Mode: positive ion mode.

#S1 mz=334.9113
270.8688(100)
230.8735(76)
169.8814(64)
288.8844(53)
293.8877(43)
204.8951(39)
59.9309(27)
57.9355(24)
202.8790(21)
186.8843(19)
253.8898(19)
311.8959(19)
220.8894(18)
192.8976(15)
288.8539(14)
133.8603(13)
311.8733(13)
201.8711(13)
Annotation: Likely inorganic or metal-containing ion. Estimated probability 0.80. RT 12.1 min.

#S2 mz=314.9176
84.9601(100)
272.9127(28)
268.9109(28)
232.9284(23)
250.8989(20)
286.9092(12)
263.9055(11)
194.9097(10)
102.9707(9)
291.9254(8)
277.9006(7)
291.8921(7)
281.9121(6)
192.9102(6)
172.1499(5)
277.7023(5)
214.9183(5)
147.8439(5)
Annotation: Likely inorganic or metal-containing ion. Estimated probability 0.80. RT 12.4 min.

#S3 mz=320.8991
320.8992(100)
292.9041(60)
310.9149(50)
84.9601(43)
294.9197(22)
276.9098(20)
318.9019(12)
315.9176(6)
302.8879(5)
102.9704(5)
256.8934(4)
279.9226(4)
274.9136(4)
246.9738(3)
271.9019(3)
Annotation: Likely inorganic or metal-containing ion. Estimated probability 0.80. RT 12.4 min.

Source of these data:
MS platform: Q Exactive Plus
Setting: city: Blue Springs
State: MO
Material: backyard soil
Extract: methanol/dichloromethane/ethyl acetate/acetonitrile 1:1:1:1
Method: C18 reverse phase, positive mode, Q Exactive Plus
Dataset: Universtiy of Oklahoma USA soils 2019
Keywords: soil, citizen science
MassIVE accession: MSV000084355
